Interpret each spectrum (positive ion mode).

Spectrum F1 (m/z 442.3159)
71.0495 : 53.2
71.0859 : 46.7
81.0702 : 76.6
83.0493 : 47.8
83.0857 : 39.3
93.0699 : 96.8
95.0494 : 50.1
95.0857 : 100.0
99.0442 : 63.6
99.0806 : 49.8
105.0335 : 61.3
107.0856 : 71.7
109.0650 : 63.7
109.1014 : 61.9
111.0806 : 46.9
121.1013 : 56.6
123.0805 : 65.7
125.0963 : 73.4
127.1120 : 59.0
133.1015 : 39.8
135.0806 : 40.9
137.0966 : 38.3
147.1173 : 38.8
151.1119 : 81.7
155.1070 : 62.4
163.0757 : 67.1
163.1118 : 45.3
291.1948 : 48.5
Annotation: Best ion formula, uncertain: C24H44NO6+. Estimated probability 0.58. Observed at 4.1 min.
Fragment ions: m/z 71.0495 C4H7O+; m/z 71.0859 C5H11+; m/z 81.0702 C6H9+; m/z 83.0493 C5H7O+; m/z 83.0857 C6H11+; m/z 93.0699 C7H9+; m/z 95.0494 C6H7O+; m/z 95.0857 C7H11+; m/z 99.0442 C5H7O2+; m/z 99.0806 C6H11O+; m/z 105.0335 C7H5O+; m/z 107.0856 C8H11+; m/z 109.0650 C7H9O+; m/z 109.1014 C8H13+; m/z 111.0806 C7H11O+; m/z 127.1120 C8H15O+; m/z 133.1015 C10H13+; m/z 137.0966 C9H13O+; m/z 147.1173 C11H15+; m/z 151.1119 C10H15O+; m/z 155.1070 C9H15O2+; m/z 163.0757 C10H11O2+; m/z 163.1118 C11H15O+

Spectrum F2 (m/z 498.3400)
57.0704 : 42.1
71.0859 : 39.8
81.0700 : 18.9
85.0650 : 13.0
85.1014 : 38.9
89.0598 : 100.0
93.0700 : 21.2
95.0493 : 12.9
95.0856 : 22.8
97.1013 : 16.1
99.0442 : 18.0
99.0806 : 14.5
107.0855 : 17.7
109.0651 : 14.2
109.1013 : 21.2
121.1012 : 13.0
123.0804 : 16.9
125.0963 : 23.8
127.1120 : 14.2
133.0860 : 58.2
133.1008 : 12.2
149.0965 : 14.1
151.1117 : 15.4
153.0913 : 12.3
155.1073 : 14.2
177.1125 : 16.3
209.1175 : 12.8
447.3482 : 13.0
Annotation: By mass alone: 155.1073 C9H15O2+, 149.0965 C10H13O+, 133.1008 C10H13+, 109.1013 C8H13+, 109.0651 C7H9O+, 107.0855 C8H11+, 97.1013 C7H13+, 95.0856 C7H11+, 93.0700 C7H9+, 89.0598 C4H9O2+, 85.1014 C6H13+, 81.0700 C6H9+, 71.0859 C5H11+, 57.0704 C4H9+. Often a marker: 89.0598 (polyethylene glycol unit); isomers are possible. Formula candidates: C27H48NO7+ (score 0.20, explains 100%). Observed at 4.2 min.

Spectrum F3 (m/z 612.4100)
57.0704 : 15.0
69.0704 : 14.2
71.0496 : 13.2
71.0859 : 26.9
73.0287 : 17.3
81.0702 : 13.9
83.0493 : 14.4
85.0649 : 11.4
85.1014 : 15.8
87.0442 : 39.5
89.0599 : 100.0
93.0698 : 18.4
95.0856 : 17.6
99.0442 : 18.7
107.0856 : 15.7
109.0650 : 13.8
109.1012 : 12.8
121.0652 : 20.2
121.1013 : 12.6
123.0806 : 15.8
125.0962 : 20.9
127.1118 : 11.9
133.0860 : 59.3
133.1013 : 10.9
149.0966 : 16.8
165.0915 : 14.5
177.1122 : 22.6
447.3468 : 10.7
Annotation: Best ion formula, uncertain: C33H58NO9+. A better scan would help confirm this. Estimated probability 0.58. Observed at 4.2 min.
Fragment ions: m/z 57.0704 C4H9+; m/z 69.0704 C5H9+; m/z 71.0496 C4H7O+; m/z 71.0859 C5H11+; m/z 73.0287 C3H5O2+; m/z 81.0702 C6H9+; m/z 83.0493 C5H7O+; m/z 85.0649 C5H9O+; m/z 85.1014 C6H13+; m/z 87.0442 C4H7O2+; m/z 93.0698 C7H9+; m/z 95.0856 C7H11+; m/z 99.0442 C5H7O2+; m/z 107.0856 C8H11+; m/z 109.0650 C7H9O+; m/z 109.1012 C8H13+; m/z 121.0652 C8H9O+; m/z 127.1118 C8H15O+; m/z 133.1013 C10H13+; m/z 149.0966 C10H13O+; m/z 165.0915 C10H13O2+; m/z 447.3468 C28H47O4+

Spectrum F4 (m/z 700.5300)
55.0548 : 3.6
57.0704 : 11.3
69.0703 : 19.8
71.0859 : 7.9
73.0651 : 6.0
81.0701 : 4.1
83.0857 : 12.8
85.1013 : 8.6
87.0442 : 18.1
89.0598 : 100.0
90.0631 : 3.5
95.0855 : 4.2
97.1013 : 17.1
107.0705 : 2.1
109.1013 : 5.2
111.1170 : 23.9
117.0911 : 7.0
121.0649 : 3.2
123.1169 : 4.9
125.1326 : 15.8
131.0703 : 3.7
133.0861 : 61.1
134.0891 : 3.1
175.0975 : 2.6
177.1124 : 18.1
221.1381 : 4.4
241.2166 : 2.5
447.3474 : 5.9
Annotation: By mass alone: 125.1326 C9H17+, 111.1170 C8H15+, 109.1013 C8H13+, 97.1013 C7H13+, 89.0598 C4H9O2+, 87.0442 C4H7O2+, 85.1013 C6H13+, 83.0857 C6H11+, 73.0651 C4H9O+, 71.0859 C5H11+, 69.0703 C5H9+, 57.0704 C4H9+. Often a marker: 89.0598 (polyethylene glycol unit); isomers are possible. Observed at 4.4 min.

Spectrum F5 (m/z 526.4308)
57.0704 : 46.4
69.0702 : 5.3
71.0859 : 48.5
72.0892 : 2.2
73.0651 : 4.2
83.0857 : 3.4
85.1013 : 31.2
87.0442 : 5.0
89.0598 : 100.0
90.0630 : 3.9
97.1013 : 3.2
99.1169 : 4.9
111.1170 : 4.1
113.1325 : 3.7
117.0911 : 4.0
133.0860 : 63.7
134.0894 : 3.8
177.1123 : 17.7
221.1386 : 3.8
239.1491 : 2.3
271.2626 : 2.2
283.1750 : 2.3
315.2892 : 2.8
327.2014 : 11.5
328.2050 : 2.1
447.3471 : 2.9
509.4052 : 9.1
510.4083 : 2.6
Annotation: [M+NH4]+ of C27H56O8; a weak lead is CCCCCCCCCCCCCOCCOCCOCCOCCOCCOCCOCCO or something close to it. Estimated probability 0.69. Observed at 4.5 min.
Chance of each structure for C27H56O8 [M+NH4]+: CCCCCCCCCCCCCOCCOCCOCCOCCOCCOCCOCCO: 0.69; CC(C)CCCCCCCCCCOCCOCCOCCOCCOCCOCCOCCO: 0.04; none of these: 0.27
Fragment ions: m/z 57.0704 C4H9+; m/z 69.0702 C5H9+; m/z 71.0859 C5H11+; m/z 73.0651 C4H9O+; m/z 85.1013 C6H13+; m/z 87.0442 C4H7O2+; m/z 99.1169 C7H15+; m/z 111.1170 C8H15+; m/z 327.2014 C14H31O8+; m/z 509.4052 C27H57O8+ loss of NH3

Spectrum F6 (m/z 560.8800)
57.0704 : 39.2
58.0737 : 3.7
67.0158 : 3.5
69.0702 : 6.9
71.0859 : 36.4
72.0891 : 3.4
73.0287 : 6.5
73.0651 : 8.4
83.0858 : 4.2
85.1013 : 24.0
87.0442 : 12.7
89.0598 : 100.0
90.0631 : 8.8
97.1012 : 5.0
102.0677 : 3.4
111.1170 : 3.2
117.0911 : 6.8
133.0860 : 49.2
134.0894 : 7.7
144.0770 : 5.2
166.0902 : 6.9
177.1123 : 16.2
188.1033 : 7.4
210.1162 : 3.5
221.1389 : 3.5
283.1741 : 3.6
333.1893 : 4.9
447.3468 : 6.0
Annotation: By mass alone: 89.0598 C4H9O2+, 87.0442 C4H7O2+, 85.1013 C6H13+, 73.0651 C4H9O+, 73.0287 C3H5O2+, 71.0859 C5H11+, 69.0702 C5H9+, 57.0704 C4H9+. Often a marker: 89.0598 (polyethylene glycol unit); isomers are possible. Observed at 4.5 min.

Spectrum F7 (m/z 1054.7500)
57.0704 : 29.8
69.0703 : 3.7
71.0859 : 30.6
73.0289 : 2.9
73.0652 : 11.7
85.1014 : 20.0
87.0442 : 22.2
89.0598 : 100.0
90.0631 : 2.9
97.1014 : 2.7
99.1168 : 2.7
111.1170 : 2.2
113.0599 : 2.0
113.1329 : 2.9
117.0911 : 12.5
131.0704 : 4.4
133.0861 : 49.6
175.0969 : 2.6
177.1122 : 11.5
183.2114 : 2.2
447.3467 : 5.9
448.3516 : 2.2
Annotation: Best ion formula, uncertain: C51H108NO20+. Estimated probability 0.69. Observed at 4.5 min.
Chance of each structure for C51H104O20 [M+NH4]+: CCCCCCCCCCCCCOCCOCCOCCOCCOCCOCCOCCOCCOCCOCCOCCOCCOCCOCCOCCOCCOCCOCCOCCO: 0.24; CC(C)CCCCCCCCCCOCCOCCOCCOCCOCCOCCOCCOCCOCCOCCOCCOCCOCCOCCOCCOCCOCCOCCOCCO: 0.05; none of these: 0.71
Fragment ions: m/z 57.0704 C4H9+; m/z 71.0859 C5H11+; m/z 73.0652 C4H9O+; m/z 85.1014 C6H13+; m/z 87.0442 C4H7O2+; m/z 89.0598 C4H9O2+; m/z 117.0911 C6H13O2+; m/z 131.0704 C6H11O3+; m/z 133.0861 C6H13O3+; m/z 177.1122 C8H17O4+; m/z 447.3467 C28H47O4+

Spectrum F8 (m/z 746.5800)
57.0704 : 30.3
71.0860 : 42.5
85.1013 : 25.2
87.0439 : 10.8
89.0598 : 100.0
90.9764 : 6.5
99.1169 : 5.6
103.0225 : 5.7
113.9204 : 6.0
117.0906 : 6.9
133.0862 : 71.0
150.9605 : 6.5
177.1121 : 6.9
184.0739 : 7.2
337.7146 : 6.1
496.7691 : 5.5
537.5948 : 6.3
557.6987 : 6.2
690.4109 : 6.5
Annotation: By mass alone: 99.1169 C7H15+, 89.0598 C4H9O2+, 87.0439 C4H7O2+, 85.1013 C6H13+, 71.0860 C5H11+, 57.0704 C4H9+. Often a marker: 89.0598 (polyethylene glycol unit); isomers are possible. Formula candidates: C41H80NO10+ (score 0.49, explains 72%). Observed at 5.0 min.

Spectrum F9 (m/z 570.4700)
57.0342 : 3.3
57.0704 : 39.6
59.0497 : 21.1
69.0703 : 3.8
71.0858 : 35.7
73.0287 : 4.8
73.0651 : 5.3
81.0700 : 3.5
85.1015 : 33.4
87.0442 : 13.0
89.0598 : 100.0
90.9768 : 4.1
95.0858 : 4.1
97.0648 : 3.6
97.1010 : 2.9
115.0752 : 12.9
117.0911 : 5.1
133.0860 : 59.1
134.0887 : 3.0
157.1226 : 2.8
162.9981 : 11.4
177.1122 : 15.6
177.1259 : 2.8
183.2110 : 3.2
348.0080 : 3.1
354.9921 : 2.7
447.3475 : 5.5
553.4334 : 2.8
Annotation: By mass alone: 89.0598 C4H9O2+, 87.0442 C4H7O2+, 85.1015 C6H13+, 73.0651 C4H9O+, 71.0858 C5H11+, 59.0497 C3H7O+, 57.0704 C4H9+. Often a marker: 89.0598 (polyethylene glycol unit); isomers are possible. Observed at 5.1 min.

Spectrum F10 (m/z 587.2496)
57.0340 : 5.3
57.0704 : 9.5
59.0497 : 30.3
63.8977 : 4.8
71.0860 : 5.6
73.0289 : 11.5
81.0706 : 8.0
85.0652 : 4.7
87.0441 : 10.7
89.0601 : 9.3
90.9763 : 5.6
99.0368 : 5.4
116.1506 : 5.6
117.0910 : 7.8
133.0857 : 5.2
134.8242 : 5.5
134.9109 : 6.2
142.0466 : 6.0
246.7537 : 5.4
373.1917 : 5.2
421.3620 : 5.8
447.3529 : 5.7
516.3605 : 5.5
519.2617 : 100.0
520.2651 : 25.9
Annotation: By mass alone: 89.0601 C4H9O2+, 87.0441 C4H7O2+, 81.0706 C6H9+, 73.0289 C3H5O2+, 71.0860 C5H11+, 59.0497 C3H7O+, 57.0704 C4H9+, 57.0340 C3H5O+. Observed at 5.2 min.

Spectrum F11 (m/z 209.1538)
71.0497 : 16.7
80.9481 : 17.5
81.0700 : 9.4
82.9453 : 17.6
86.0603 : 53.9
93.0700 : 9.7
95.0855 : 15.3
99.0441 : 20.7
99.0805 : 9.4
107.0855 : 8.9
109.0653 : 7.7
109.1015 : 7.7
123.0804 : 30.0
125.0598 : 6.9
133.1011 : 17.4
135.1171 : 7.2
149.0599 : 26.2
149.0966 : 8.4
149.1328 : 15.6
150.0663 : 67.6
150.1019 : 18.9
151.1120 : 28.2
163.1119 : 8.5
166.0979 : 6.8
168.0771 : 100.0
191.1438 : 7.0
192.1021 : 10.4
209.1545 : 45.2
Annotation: Best ion formula, uncertain: C13H21O2+. Observed at 5.2 min.

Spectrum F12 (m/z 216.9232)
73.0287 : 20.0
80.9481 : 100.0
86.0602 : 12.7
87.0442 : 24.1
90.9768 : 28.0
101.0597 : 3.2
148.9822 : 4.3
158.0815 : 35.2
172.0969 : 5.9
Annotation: Reads as inorganic or metal-containing ion. Estimated probability 0.80. Observed at 5.3 min.

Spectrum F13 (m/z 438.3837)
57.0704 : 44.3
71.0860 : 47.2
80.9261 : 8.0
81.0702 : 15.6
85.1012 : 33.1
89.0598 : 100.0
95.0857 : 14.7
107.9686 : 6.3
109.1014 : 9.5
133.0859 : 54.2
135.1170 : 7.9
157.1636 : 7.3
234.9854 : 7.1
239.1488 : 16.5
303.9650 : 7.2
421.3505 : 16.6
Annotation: By mass alone: 135.1170 C10H15+, 109.1014 C8H13+, 95.0857 C7H11+, 89.0598 C4H9O2+, 85.1012 C6H13+, 81.0702 C6H9+, 71.0860 C5H11+, 57.0704 C4H9+. Often a marker: 89.0598 (polyethylene glycol unit); isomers are possible. Observed at 5.5 min.

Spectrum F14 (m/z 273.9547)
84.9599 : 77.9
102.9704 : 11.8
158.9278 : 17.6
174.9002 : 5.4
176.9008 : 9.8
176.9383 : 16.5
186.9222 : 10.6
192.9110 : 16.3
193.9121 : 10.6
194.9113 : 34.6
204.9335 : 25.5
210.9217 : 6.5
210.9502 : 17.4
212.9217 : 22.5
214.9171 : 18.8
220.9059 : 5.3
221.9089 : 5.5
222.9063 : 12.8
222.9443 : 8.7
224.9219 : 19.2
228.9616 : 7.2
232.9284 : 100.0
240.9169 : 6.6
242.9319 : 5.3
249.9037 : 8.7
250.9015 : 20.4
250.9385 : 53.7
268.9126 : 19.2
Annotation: Reads as inorganic or metal-containing ion. Estimated probability 0.80. Observed at 7.8 min.

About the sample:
Organism: Homo sapiens
Instrument: Q Exactive
Time: day 1
Material: oral cavity swab
Method: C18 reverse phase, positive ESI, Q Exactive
Extract: ethanol-water (9:1)
